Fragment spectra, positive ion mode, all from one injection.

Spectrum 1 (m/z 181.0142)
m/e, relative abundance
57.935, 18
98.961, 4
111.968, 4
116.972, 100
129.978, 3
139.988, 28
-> Likely inorganic or metal-containing ion. Confidence 0.80. Observed at 437 s.

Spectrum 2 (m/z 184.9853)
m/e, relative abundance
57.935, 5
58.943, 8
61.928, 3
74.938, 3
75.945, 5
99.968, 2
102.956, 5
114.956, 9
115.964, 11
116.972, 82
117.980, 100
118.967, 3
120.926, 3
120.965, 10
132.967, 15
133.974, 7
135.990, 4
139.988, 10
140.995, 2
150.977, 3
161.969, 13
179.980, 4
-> Likely inorganic or metal-containing ion. Confidence 0.80. Observed at 437 s.

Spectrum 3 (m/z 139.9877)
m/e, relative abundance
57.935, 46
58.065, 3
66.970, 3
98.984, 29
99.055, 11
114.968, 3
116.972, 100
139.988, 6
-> Likely inorganic or metal-containing ion. Confidence 0.80. Observed at 440 s.

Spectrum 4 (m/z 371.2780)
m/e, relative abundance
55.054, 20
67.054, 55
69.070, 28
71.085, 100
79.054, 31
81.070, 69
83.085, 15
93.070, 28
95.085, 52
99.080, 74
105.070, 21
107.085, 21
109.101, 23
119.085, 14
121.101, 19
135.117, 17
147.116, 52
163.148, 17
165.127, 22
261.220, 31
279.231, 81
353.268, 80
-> Likely the lipid MG 18:2;O (C21H38O5, [M+H]+). Confidence 0.70. Observed at 440 s.
Peak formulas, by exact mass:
  55.054 C4H7+
  67.054 C5H7+
  69.070 C5H9+
  71.085 C5H11+
  79.054 C6H7+
  81.070 C6H9+
  83.085 C6H11+
  93.070 C7H9+
  95.085 C7H11+
  99.080 C6H11O+
  105.070 C8H9+
  107.085 C8H11+
  109.101 C8H13+
  119.085 C9H11+
  121.101 C9H13+
  135.117 C10H15+
  147.116 C11H15+
  163.148 C12H19+
  165.127 C11H17O+
  261.220 C18H29O+
  279.231 C18H31O2+ (loss of C3H8O3)
  353.268 C21H37O4+ (loss of H2O)

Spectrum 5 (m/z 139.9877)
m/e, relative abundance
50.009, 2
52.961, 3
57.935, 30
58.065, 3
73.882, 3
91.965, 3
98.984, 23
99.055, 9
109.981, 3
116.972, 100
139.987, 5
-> Likely inorganic or metal-containing ion. A better scan would help confirm this. Confidence 0.78. Observed at 443 s.

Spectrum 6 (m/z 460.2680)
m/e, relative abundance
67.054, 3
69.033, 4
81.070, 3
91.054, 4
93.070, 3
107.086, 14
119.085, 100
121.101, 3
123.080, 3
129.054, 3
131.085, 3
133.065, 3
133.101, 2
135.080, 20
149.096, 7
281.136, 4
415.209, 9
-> Best ion formula, uncertain: C26H38NO6+. A better scan would help confirm this. Confidence 0.75. Observed at 443 s.
Peak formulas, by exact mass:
  107.086 C8H11+
  119.085 C9H11+
  135.080 C9H11O+
  149.096 C10H13O+

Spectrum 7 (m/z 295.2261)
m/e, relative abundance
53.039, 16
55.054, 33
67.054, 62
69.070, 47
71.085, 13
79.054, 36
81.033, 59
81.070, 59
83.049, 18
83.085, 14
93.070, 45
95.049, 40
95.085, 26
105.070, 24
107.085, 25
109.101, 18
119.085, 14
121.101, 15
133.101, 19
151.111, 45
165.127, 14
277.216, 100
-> A weak lead: FA 18:3;O, C18H30O3, [M+H]+. Confidence 0.55. Observed at 444 s.
Peak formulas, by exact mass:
  53.039 C4H5+
  55.054 C4H7+
  67.054 C5H7+
  69.070 C5H9+
  71.085 C5H11+
  79.054 C6H7+
  81.033 C5H5O+
  81.070 C6H9+
  83.049 C5H7O+
  83.085 C6H11+
  93.070 C7H9+
  95.049 C6H7O+
  95.085 C7H11+
  105.070 C8H9+
  107.085 C8H11+
  109.101 C8H13+
  119.085 C9H11+
  121.101 C9H13+
  133.101 C10H13+
  151.111 C10H15O+
  165.127 C11H17O+
  277.216 C18H29O2+ (loss of H2O)

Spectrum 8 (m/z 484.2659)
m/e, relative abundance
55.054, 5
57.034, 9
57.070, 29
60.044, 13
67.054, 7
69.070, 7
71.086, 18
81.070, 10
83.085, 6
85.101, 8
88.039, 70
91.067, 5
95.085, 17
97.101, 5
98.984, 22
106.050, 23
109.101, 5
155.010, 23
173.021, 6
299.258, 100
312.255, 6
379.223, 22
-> A weak lead: LPS 15:0, C21H42NO9P, [M+H]+. Confidence 0.60. Observed at 444 s.
Peak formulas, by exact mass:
  55.054 C4H7+
  57.034 C3H5O+
  57.070 C4H9+
  60.044 C2H6NO+
  67.054 C5H7+
  69.070 C5H9+
  71.086 C5H11+
  81.070 C6H9+
  83.085 C6H11+
  85.101 C6H13+
  88.039 C3H6NO2+
  95.085 C7H11+
  97.101 C7H13+
  98.984 H4O4P+
  106.050 C3H8NO3+
  109.101 C8H13+
  155.010 C3H8O5P+
  173.021 C3H10O6P+
  299.258 C18H35O3+
  379.223 C18H36O6P+

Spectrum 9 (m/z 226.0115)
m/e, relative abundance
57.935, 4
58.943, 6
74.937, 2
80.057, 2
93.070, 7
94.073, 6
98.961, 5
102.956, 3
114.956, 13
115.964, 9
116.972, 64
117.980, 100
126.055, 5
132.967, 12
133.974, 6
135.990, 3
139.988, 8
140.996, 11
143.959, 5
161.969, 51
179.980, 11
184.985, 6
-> Likely inorganic or metal-containing ion. Confidence 0.80. Observed at 445 s.

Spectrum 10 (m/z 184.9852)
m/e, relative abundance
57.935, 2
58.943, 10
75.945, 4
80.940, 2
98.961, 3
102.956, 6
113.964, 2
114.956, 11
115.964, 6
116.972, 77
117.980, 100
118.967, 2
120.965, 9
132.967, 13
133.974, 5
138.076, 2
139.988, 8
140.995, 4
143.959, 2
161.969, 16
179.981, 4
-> Likely inorganic or metal-containing ion. Confidence 0.80. Observed at 445 s.

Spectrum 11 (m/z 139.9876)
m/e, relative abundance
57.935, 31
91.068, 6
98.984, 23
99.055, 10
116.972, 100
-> Likely inorganic or metal-containing ion. Confidence 0.80. Observed at 447 s.

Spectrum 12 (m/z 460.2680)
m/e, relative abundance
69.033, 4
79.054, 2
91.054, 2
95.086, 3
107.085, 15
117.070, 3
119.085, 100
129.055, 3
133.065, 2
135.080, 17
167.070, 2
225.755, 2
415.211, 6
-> Best ion formula, uncertain: C26H38NO6+. Another ion of the same compound would help confirm this. Confidence 0.67. Observed at 447 s.
Peak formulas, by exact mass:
  69.033 C4H5O+
  107.085 C8H11+
  119.085 C9H11+
  135.080 C9H11O+
  415.211 C24H31O6+ (loss of C2H7N)

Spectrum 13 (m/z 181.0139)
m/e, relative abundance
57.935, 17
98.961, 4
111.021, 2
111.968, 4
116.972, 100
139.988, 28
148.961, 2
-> Likely inorganic or metal-containing ion. Confidence 0.80. Observed at 448 s.

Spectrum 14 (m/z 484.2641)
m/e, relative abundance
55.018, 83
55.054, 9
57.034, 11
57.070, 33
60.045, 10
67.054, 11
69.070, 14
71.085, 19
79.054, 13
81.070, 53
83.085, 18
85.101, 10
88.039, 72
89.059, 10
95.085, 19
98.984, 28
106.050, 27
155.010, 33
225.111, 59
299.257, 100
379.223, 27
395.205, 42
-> A weak lead: LPS 15:0, C21H42NO9P, [M+H]+. A better scan would help confirm this. Confidence 0.55. Observed at 448 s.
Peak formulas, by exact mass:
  55.018 C3H3O+
  55.054 C4H7+
  57.034 C3H5O+
  57.070 C4H9+
  60.045 C2H6NO+
  67.054 C5H7+
  69.070 C5H9+
  71.085 C5H11+
  79.054 C6H7+
  81.070 C6H9+
  83.085 C6H11+
  85.101 C6H13+
  88.039 C3H6NO2+
  89.059 C4H9O2+
  95.085 C7H11+
  98.984 H4O4P+
  106.050 C3H8NO3+
  155.010 C3H8O5P+
  225.111 C12H17O4+
  299.257 C18H35O3+
  379.223 C18H36O6P+

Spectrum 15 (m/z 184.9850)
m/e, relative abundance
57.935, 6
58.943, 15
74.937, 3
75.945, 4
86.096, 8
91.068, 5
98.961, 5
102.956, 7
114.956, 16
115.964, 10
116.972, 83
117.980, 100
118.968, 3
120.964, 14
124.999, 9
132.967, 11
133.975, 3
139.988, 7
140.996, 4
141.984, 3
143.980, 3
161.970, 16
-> Likely inorganic or metal-containing ion. Confidence 0.80. Observed at 449 s.

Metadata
Source: Mus musculus
Instrument: Q Exactive
Preparation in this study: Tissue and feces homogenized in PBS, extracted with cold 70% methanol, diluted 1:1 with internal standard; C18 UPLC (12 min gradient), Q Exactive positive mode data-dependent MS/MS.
Extract: 70% methanol
Material: feces
Project: BAAT knockout mouse metabolome
Accession: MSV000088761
